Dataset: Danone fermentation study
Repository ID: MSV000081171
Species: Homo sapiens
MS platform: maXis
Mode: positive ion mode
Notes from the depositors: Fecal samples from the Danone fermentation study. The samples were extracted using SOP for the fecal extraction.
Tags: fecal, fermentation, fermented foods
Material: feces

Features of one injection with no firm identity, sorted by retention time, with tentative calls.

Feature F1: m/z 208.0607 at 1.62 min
strong (>30%): 162.0542 [C9H8NO2+ (CH2O2 lost)] 190.0467
medium (5-30%): 105.0322 109.0130 123.0417 134.0619 144.0421 148.0261 163.0586 166.0829 184.9671 191.0385 197.2513 208.0598 [C10H10NO4+ (precursor)]
weak (<5%): 146.0583 189.0065 196.9991
Result: Likely formula C10H9NO4 ([M+H]+, ion C10H10NO4+). A better scan would help confirm this. Confidence 0.88.

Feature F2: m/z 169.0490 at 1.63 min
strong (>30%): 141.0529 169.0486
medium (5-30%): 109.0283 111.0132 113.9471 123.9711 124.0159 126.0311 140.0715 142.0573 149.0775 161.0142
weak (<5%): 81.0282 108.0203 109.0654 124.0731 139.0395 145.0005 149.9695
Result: Tentative composition C8H9O4+.

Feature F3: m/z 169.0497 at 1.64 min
strong (>30%): 141.0535 [C7H9O3+ (CO lost)] 169.0496 [C8H9O4+ (precursor)]
medium (5-30%): 109.0281 [C6H5O2+ (C2H4O2 lost)] 126.0318 [C6H6O3+•]
weak (<5%): 95.0845 109.0613 122.1042 124.0750 125.0952 126.9637 127.0332 127.9722 133.0837 138.0424 139.0425 145.0147 147.0469 149.0112 151.0409 154.0249 157.0725 160.0560
Result: Tentatively 2,6-Dimethoxyquinone, COC1=CC(=O)C=C(OC)C1=O or a related isomer (C8H8O4, [M+H]+). Confidence 0.60.
Ranked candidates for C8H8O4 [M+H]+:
  0.39 2,6-Dimethoxyquinone, COC1=CC(=O)C=C(OC)C1=O
  0.61 none of these

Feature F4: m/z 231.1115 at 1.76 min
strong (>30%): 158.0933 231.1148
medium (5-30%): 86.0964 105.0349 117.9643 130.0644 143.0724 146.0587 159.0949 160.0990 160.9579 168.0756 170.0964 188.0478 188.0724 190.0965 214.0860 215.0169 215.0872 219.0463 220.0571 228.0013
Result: Low-mass fragments fit 170.0964 C12H12N+, 130.0644 C9H8N+, 86.0964 C5H12N+. Commonly read as 130.0644 (indole methylene), though other structures fit. No confident formula. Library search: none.

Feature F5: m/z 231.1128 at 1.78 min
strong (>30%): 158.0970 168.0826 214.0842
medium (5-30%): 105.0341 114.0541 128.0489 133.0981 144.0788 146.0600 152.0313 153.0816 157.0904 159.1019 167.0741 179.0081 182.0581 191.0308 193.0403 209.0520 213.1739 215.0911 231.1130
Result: Likely formula C13H14N2O2 ([M+H]+, ion C13H15N2O2+).

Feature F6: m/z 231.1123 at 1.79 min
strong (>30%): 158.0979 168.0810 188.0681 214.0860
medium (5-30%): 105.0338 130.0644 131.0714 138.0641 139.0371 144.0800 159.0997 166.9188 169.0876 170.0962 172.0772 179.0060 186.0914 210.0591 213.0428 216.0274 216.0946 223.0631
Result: Mass differences fit NH3 to 214.0860, CH3NO to 186.0914. Low-mass fragments fit 170.0962 C12H12N+, 168.0810 C12H10N+, 144.0800 C10H10N+, 130.0644 C9H8N+. No confident formula. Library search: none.

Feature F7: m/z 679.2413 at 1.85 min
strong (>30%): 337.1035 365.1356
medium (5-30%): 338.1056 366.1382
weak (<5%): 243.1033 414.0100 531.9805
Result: Tentative composition C35H35N8O5S+. A better scan would help confirm this. Confidence 0.58.
Ranked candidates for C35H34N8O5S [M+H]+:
  0.17 [C-]#[N+]C(=Cc1cc2c(s1)-c1ccc(N(C)CCOC(=O)NCc3ccc(COc4nc(N)nc5nc[nH]c45)cc3)cc1C2(C)C)C(=O)OC
  0.08 COC(=O)C(C#N)=Cc1cc2c(s1)-c1ccc(N(C)CCOC(=O)NCc3ccc(COc4nc(N)nc5nc[nH]c45)cc3)cc1C2(C)C
  0.75 none of these

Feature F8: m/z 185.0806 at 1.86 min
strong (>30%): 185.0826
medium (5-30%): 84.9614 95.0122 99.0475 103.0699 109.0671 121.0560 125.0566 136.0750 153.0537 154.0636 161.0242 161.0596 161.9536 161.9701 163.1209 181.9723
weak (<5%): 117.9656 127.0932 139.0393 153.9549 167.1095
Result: Mass differences fit CH4O to 153.0537, C2H6O to 139.0393. Low-mass fragments fit 139.0393 C7H7O3+, 95.0122 C5H3O2+. No confident formula. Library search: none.

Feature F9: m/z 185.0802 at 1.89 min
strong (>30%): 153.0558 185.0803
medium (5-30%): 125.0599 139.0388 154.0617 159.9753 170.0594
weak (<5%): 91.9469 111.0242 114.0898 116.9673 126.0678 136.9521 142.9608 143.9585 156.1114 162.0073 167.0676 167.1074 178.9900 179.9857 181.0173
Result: Tentative composition C9H13O4+.

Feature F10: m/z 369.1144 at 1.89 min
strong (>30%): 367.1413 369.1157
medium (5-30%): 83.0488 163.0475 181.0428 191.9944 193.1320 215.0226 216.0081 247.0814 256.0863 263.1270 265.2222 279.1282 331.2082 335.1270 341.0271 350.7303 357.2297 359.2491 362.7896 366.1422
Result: Tentative composition C15H22NaO9+. Another ion of the same compound would help confirm this.

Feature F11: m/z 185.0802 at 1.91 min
strong (>30%): 153.0544 [C8H9O3+ (CH4O lost)] 185.0814 [C9H13O4+ (precursor)]
medium (5-30%): 125.0602 [C7H9O2+ (C2H4O2 lost)] 154.0582
weak (<5%): 75.0454 95.0821 98.9821 106.0354 117.9775 125.0911 126.0645 139.0378 [C7H7O3+ (C2H6O lost)] 139.1103 143.9601 155.0323 158.1154 167.1075 170.0586 178.9891 179.0235 181.9498 182.0596
Result: Likely formula C9H12O4 ([M+H]+, ion C9H13O4+). Confidence 0.86.
Ranked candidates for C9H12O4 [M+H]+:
  0.22 3,4,5-Trimethoxyphenol, COc1cc(O)cc(OC)c1OC
  0.78 none of these

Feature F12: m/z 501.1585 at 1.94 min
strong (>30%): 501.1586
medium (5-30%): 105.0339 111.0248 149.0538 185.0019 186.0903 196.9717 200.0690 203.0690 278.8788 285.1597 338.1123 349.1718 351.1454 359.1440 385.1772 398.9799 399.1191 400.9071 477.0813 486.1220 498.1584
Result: Tentative composition C20H30NaO13+. A better scan would help confirm this.

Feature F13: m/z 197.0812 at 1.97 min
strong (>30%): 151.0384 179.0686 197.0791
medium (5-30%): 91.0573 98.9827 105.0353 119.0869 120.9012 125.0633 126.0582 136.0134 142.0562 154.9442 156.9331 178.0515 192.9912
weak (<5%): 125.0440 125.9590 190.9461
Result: The ion is C10H13O4+. A better scan would help confirm this.

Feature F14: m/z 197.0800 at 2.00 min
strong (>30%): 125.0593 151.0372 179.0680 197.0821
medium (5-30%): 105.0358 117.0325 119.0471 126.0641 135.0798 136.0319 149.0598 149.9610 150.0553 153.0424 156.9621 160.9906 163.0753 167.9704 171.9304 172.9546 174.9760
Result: Mass differences fit C2H6O to 151.0372. Low-mass fragments fit 125.0593 C7H9O2+. No confident formula. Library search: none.

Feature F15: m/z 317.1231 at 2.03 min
strong (>30%): 149.0593 [C9H9O2+ (C5H12O6 lost)]
medium (5-30%): 105.0326 [C7H5O+] 150.0624
weak (<5%): 102.0919 151.0676 209.0824
Result: Likely formula C14H20O8 ([M+H]+, ion C14H21O8+). A better scan would help confirm this. Confidence 0.83.

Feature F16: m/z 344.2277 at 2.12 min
strong (>30%): 163.0745 [C10H11O2+ (C4H23NO6 lost)] 327.1995
medium (5-30%): 89.0602 [C4H9O2+ (*CCOCCO)] 105.0337 [C7H5O+] 133.0851 [C6H13O3+ (*CCOCCOCCO)] 164.0813 177.1103 328.1973 [C13H30NO8+ (CH4 lost)] 344.2279 [C14H34NO8+ (precursor)]
weak (<5%): 149.0590 178.1167 185.0809 190.0703 218.0843 254.1557 264.0661 271.0562 283.0244 283.1672 315.0733
Result: [M+NH4]+ of C14H30O8, probably heptaethylene glycol, OCCOCCOCCOCCOCCOCCOCCO. Confidence 0.89.
Ranked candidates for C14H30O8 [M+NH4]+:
  0.89 heptaethylene glycol, OCCOCCOCCOCCOCCOCCOCCO
  0.11 none of these

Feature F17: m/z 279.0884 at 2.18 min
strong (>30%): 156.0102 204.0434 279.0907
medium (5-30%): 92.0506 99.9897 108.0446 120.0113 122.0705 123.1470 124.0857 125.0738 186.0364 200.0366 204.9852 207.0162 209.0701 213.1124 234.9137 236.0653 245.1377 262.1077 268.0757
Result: Low-mass fragments fit 108.0446 C6H6NO+. No confident formula. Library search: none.

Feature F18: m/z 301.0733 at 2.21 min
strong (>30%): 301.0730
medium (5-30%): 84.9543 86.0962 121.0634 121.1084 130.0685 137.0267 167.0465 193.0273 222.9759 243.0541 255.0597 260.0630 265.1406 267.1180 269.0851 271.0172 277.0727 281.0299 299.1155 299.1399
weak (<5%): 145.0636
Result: Tentative composition C16H14ClN2O2+. A better scan would help confirm this.

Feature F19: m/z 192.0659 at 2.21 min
strong (>30%): 146.0593 [C9H8NO+ (CH2O2 lost)]
medium (5-30%): 128.0459 147.0638 169.0539 174.0528 192.0639 [C10H10NO3+ (precursor)]
weak (<5%): 95.0878 118.0702 148.1212 168.0327 174.0298 179.0403
Result: [M+H]+ of C10H9NO3; best candidate, uncertain: (2-oxo-2,3-dihydro-1H-indol-3-yl)acetic acid, O=C(O)CC1C(O)=Nc2ccccc21. A better scan would help confirm this. Confidence 0.56.
Ranked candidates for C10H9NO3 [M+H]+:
  0.56 (2-oxo-2,3-dihydro-1H-indol-3-yl)acetic acid, O=C(O)CC1C(O)=Nc2ccccc21
  0.04 5-hydroxyindole-3-acetic acid, O=C(O)Cc1c[nH]c2ccc(O)cc12
  0.40 none of these

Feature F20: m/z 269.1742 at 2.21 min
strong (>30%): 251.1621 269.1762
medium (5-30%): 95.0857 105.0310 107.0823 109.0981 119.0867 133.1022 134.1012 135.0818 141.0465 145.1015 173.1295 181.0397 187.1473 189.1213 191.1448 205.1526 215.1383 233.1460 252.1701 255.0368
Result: Low-mass fragments fit 95.0857 C7H11+. No confident formula. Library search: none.

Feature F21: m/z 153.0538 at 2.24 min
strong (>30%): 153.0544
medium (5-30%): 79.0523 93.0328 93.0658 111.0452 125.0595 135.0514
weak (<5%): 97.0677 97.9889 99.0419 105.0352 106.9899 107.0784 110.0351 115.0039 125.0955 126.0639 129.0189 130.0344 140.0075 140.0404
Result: The ion is C8H9O3+. A better scan would help confirm this.

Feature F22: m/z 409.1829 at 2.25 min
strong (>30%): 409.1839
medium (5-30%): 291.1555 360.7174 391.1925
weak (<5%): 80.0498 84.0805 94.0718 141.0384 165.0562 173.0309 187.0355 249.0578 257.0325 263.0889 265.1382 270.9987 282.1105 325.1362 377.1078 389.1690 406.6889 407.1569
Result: Low-mass fragments fit 84.0805 C5H10N+, 80.0498 C5H6N+. Commonly read as 84.0805 (lysine or pipecolate immonium), though other structures fit. No confident formula. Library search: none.
